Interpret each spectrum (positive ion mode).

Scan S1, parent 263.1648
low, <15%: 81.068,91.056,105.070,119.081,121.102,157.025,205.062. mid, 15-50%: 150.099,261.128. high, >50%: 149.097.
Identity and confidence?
Ion formula C16H23O3+; adduct and structure open. This scan alone may not settle the call. Estimated probability 0.94. Observed at 6.3 min.
Candidates for C16H22O3 [M+H]+, with the chance of each: 0.12 CC(=CCc1c(O)cc(C)c(C)c1C)CCC(=O)O; 0.88 something else

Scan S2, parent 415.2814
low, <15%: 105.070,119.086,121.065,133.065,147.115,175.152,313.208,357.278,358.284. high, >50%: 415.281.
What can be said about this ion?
[M+Na]+ of C24H40O4; a weak lead is ChenoDeoxyCholic acid, CC(CCC(=O)O)C1CCC2C3C(O)CC4CC(O)CCC4(C)C3CCC12C or something close to it. Likely class: Steroids and steroid derivatives. Estimated probability 0.70. Observed at 6.2 min.
Candidates for C24H40O4 [M+Na]+, with the chance of each: 0.11 Deoxycholic acid, CC(CCC(=O)O)C1CCC2C3CCC4CC(O)CCC4(C)C3CC(O)C12C; 0.07 ChenoDeoxyCholic acid, CC(CCC(=O)O)C1CCC2C3C(O)CC4CC(O)CCC4(C)C3CCC12C; 0.07 CC(CCC(=O)O)C1CCC2C1C(C)CC1C2C(O)CC2CC(O)CCC21C; 0.75 something else

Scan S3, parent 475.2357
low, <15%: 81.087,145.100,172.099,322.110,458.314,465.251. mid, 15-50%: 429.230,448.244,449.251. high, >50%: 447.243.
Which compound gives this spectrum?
Precursor loses CH2O2 to 429.230. Ranked ion formulas (unconfirmed): C24H35N4O4S+ (62% of fragment height). Observed at 5.8 min.

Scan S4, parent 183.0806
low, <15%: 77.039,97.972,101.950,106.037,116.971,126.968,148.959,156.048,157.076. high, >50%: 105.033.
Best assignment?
Precursor loses C6H6 to 105.033. Fragment formulas: 105.033 C7H5O+, 77.039 C6H5+. [M+H]+ of C13H10O; best candidate, uncertain: Benzophenone, O=C(c1ccccc1)c1ccccc1. Likely class: Benzene and substituted derivatives. Estimated probability 0.58. Observed at 5.9 min.
Candidates for C13H10O [M+H]+, with the chance of each: 0.58 Benzophenone, O=C(c1ccccc1)c1ccccc1; 0.05 Carlina oxide, C(#Cc1ccco1)Cc1ccccc1; 0.03 Atractylodin, CC=CC#CC#CC=Cc1ccco1; 0.34 something else

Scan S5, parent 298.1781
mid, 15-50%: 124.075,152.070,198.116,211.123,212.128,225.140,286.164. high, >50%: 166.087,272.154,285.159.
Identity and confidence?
Unknown. Observed at 4.4 min.

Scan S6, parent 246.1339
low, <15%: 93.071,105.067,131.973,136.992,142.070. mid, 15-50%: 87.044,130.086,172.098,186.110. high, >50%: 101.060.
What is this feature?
Tentative composition C11H20NO5+. Estimated probability 0.54. Observed at 3.6 min.

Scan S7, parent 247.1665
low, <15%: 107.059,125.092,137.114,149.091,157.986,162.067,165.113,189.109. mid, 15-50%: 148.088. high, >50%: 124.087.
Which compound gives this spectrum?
Ion formula C12H19N6+; adduct and structure open. This scan alone may not settle the call. Estimated probability 0.94. Observed at 8.7 min.

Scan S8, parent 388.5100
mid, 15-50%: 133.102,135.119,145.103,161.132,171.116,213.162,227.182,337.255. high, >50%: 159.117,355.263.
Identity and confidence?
Fragments with one fitting formula: 171.116 C13H15+, 159.117 C12H15+, 133.102 C10H13+. Observed at 5.2 min.

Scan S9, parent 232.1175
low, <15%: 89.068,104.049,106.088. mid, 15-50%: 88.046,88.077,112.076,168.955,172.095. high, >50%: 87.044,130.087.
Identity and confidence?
[M+H]+ of C10H17NO5; best candidate, uncertain: 2-[acetyl(2-acetyloxyethyl)amino]ethyl acetate, CC(=O)OCCN(CCOC(C)=O)C(C)=O. Estimated probability 0.66. Observed at 3.1 min.
Candidates for C10H17NO5 [M+H]+, with the chance of each: 0.66 2-[acetyl(2-acetyloxyethyl)amino]ethyl acetate, CC(=O)OCCN(CCOC(C)=O)C(C)=O; 0.34 something else

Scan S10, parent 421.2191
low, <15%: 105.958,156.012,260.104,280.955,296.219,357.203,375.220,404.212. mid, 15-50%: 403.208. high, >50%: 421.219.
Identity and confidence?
Precursor loses H2O to 403.208, CH2O2 + H2O to 357.203. Assigned ions: 403.208 C21H32NaO6+, 357.203 C20H30NaO4+. Tentative composition C21H34NaO7+. Observed at 2.9 min.

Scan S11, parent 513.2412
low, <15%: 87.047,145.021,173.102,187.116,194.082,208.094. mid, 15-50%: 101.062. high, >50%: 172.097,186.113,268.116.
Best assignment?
Peaks explained: 186.113 C9H16NO3+, 172.097 C8H14NO3+. Tentative composition C22H38N2NaO10+. Estimated probability 0.78. Observed at 3.6 min.

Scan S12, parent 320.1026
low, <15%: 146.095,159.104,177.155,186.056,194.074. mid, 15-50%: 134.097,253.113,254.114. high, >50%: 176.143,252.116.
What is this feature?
Ion C15H20ClNNaO3+, likely [M+Na]+ of C15H20ClNO3; structure open. This scan alone may not settle the call. Estimated probability 0.82. Observed at 6.0 min.

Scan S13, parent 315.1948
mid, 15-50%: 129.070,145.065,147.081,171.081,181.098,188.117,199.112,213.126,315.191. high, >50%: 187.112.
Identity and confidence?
Fragments: 199.112 C14H15O+, 187.112 C13H15O+. Ion C20H27O3+, likely [M+H]+ of C20H26O3; structure open. Estimated probability 0.78. Observed at 6.6 min.
Candidates for C20H26O3 [M+H]+, with the chance of each: 0.45 CC(C)c1ccc2c(c1)C(=O)CC1C(C)(C(=O)O)CCCC21C; 0.55 something else

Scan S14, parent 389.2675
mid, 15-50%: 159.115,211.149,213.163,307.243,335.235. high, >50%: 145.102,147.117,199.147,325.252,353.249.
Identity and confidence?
Precursor loses CH2O2 + H2O to 325.252. Assigned ions: 353.249 C24H33O2+, 325.252 C23H33O+, 147.117 C11H15+, 145.102 C11H13+. [M+H]+ of C24H36O4; best candidate, uncertain: 3,12-Diketocholanic acid, CC(CCC(=O)O)C1CCC2C3CCC4CC(=O)CCC4(C)C3CC(=O)C12C. Likely class: Steroids and steroid derivatives. Estimated probability 0.66. Observed at 6.0 min.
Candidates for C24H36O4 [M+H]+, with the chance of each: 0.66 3,12-Diketocholanic acid, CC(CCC(=O)O)C1CCC2C3CCC4CC(=O)CCC4(C)C3CC(=O)C12C; 0.03 7,12-Dioxo-5beta-cholan-24-oic acid, CC(CCC(=O)O)C1CCC2C3C(=O)CC4CCCCC4(C)C3CC(=O)C12C; 0.31 something else

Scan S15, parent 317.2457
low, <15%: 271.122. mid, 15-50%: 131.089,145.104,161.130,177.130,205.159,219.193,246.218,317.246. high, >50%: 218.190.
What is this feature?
Tentative composition C21H33O2+. This scan alone may not settle the call. Much of the strong signal is not assigned to this ion. Observed at 5.6 min.

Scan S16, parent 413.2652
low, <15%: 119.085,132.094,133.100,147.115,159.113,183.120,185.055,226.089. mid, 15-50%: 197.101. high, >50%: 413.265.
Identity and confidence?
Fragments: 133.100 C10H13+, 119.085 C9H11+. Tentative composition C24H38NaO4+. Observed at 5.7 min.

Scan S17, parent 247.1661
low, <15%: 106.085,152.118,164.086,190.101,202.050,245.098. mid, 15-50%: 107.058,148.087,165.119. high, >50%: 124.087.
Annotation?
Peaks explained: 148.087 C8H10N3+, 124.087 C6H10N3+. Tentative composition C12H19N6+. Estimated probability 0.84. Observed at 7.7 min.

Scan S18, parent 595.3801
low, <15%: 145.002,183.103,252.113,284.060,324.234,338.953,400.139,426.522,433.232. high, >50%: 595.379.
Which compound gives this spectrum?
Tentative composition C31H56NaO9+. This ion alone may not settle the call. Observed at 7.3 min.

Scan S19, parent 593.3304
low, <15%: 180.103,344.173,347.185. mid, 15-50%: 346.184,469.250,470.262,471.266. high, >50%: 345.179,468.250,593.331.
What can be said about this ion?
Main product ions: 469.250 C30H33N2O3+, 468.250 C26H34N3O5+, 345.179 C19H25N2O4+, 180.103 C10H14NO2+. [M+H]+ of C33H44N4O6; best candidate, uncertain: Urobilinogen, CCC1=C(C)C(Cc2[nH]c(Cc3[nH]c(CC4NC(=O)C(C)=C4CC)c(C)c3CCC(=O)O)c(CCC(=O)O)c2C)NC1=O. Likely class: Tetrapyrroles and derivatives. Estimated probability 0.57. Observed at 4.3 min.
Candidates for C33H44N4O6 [M+H]+, with the chance of each: 0.57 Urobilinogen, CCC1=C(C)C(Cc2[nH]c(Cc3[nH]c(CC4NC(=O)C(C)=C4CC)c(C)c3CCC(=O)O)c(CCC(=O)O)c2C)NC1=O; 0.04 CCC=C(C)C(Cc1[nH]c(C=C2N=C(CC3NC(=O)C(C)=C3CC)C(C)=C2CCC(=O)O)c(CCC(=O)O)c1C)NC=O; 0.04 CCC1=C(C)C(Cc2[nH]c(Cc3[nH]c(CC4NC(=O)C(CC)=C4C)c(C)c3CCC(=O)O)c(CCC(=O)O)c2C)NC1=O; 0.35 something else

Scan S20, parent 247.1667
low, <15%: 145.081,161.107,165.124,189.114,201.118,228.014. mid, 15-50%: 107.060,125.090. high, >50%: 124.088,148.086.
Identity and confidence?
Tentative composition C12H19N6+. This scan alone may not settle the call. Estimated probability 0.83. Observed at 8.2 min.

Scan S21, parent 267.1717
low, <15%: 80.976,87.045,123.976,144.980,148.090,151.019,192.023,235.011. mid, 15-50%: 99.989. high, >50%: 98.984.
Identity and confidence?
Ion formula C12H28O4P+; adduct and structure open. Much of the strong signal is not assigned to this ion. Observed at 6.6 min.

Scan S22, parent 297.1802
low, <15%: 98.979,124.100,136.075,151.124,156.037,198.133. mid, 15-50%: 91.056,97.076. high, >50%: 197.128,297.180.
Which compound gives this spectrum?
Precursor loses C6H10O4 to 151.124. Ion C15H25N2O4+, likely [M+H]+ of C15H24N2O4; structure open. This scan alone may not settle the call. Estimated probability 0.74. Observed at 2.9 min.

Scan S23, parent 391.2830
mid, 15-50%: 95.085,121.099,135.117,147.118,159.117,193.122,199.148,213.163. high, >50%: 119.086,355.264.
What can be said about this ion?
Precursor loses 2 H2O to 355.264. Assigned ions: 355.264 C24H35O2+, 159.117 C12H15+, 119.086 C9H11+. Ion formula C24H39O4+; adduct and structure open. Observed at 4.9 min.

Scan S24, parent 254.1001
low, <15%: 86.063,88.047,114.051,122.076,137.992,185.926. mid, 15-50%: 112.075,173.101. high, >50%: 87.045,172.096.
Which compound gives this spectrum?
Ion formula C10H17NNaO5+; adduct and structure open. This ion alone may not settle the call. Observed at 3.1 min.

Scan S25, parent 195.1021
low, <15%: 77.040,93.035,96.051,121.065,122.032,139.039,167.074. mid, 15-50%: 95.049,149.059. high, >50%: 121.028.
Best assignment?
Fragments: 139.039 C7H7O3+, 121.065 C8H9O+, 121.028 C7H5O2+, 95.049 C6H7O+. Ion C11H15O3+, likely [M+H]+ of C11H14O3; structure open. Estimated probability 0.87. Observed at 6.1 min.
Candidates for C11H14O3 [M+H]+, with the chance of each: 0.11 Butyl paraben, CCCCOC(=O)c1ccc(O)cc1; 0.89 something else

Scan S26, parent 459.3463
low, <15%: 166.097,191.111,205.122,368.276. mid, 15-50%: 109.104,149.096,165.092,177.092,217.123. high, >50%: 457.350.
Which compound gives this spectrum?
Fragments: 217.123 C14H17O2+, 205.122 C13H17O2+, 149.096 C10H13O+. Tentative composition C29H47O4+. Much of the strong signal is not assigned to this ion. Observed at 8.4 min.

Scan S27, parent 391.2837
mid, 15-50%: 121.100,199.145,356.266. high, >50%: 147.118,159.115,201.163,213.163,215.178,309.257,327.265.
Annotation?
Fragment formulas: 309.257 C23H33+, 215.178 C16H23+, 213.163 C16H21+. [M+H]+ of C24H38O4; best candidate, uncertain: 12-Ketolithocholic acid, CC(CCC(=O)O)C1CCC2C3CCC4CC(O)CCC4(C)C3CC(=O)C12C. Observed at 6.0 min.

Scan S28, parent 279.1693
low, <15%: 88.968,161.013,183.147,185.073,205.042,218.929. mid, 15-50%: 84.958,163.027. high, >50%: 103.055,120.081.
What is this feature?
Fragment formulas: 120.081 C8H10N+, 103.055 C8H7+. Tentative composition C15H23N2O3+. Estimated probability 0.54. Observed at 3.4 min.

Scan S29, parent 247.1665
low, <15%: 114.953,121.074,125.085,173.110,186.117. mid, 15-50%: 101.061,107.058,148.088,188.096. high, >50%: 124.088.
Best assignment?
Tentative composition C12H19N6+. The call may need more than this one scan. Observed at 7.1 min.

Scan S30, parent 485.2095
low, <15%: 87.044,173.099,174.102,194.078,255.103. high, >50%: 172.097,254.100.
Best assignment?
Main product ions: 254.100 C10H17NNaO5+, 194.078 C8H13NNaO3+, 172.097 C8H14NO3+. Tentative composition C20H34N2NaO10+. Likely class: Carboxylic acids and derivatives. Estimated probability 0.89. Observed at 3.1 min.

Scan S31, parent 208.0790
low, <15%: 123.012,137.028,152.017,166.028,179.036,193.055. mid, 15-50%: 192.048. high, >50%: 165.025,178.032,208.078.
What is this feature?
Precursor loses C4H8 to 152.017. Ion C11H14NOS+, likely [M+H]+ of C11H13NOS; structure open. This scan alone may not settle the call. Estimated probability 0.75. Observed at 5.5 min.

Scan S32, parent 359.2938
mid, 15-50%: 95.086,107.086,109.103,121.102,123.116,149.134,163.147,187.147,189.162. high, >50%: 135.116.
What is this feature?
Assigned ions: 135.116 C10H15+, 121.102 C9H13+, 107.086 C8H11+, 95.086 C7H11+. [M+H-H2O]+ of C24H40O3; a weak lead is Lithocholic acid, CC(CCC(=O)O)C1CCC2C3CCC4CC(O)CCC4(C)C3CCC12C or something close to it. Likely class: Steroids and steroid derivatives. Estimated probability 0.52. Observed at 7.2 min.
Candidates for C24H40O3 [M+H-H2O]+, with the chance of each: 0.46 Lithocholic acid, CC(CCC(=O)O)C1CCC2C3CCC4CC(O)CCC4(C)C3CCC12C; 0.04 CC(CCC(=O)O)C1CCC2C3CCC4CCCC(O)C4(C)C3CCC12C; 0.03 CC(CCC1CCC2C3CCC4CC(O)CCC4(C)C3CCC12C)C(=O)O; 0.47 something else

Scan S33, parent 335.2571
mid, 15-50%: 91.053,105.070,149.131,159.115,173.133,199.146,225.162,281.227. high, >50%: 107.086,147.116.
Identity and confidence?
Precursor loses 3 H2O to 281.227. Ion formula C21H35O3+; adduct and structure open. This scan alone may not settle the call. Estimated probability 0.97. Observed at 5.4 min.
Candidates for C21H34O3 [M+H]+, with the chance of each: 0.41 11-Keto-pregnanediol, CC(O)C1CCC2C3CCC4CC(O)CCC4(C)C3C(=O)CC12C; 0.04 5alpha-pregnan-3alpha,11beta-diol-20-one, CC(=O)C1CCC2C3CCC4CC(O)CCC4(C)C3C(O)CC12C; 0.55 something else

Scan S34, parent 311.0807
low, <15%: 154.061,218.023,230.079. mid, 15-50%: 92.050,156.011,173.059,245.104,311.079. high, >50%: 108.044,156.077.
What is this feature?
Fragment formulas: 156.077 C6H10N3O2+, 108.044 C6H6NO+. Likely Sulfadimethoxine, COc1cc(NS(=O)(=O)c2ccc(N)cc2)nc(OC)n1 (C12H14N4O4S, [M+H]+). Likely class: Benzene and substituted derivatives. Estimated probability 0.77. Observed at 4.3 min.
Candidates for C12H14N4O4S [M+H]+, with the chance of each: 0.77 Sulfadimethoxine, COc1cc(NS(=O)(=O)c2ccc(N)cc2)nc(OC)n1; 0.09 sulphamoprine, COc1cc(OC)nc(NS(=O)(=O)c2ccc(N)cc2)n1; 0.05 Sulfadoxine, COc1ncnc(NS(=O)(=O)c2ccc(N)cc2)c1OC; 0.09 something else

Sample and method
Organism or sample type: Rattus norvegicus
Acquired on: maXis
Material: feces
Method: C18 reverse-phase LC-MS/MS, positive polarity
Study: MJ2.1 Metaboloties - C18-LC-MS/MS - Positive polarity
Tags: MJ2.1 metabolites
Repository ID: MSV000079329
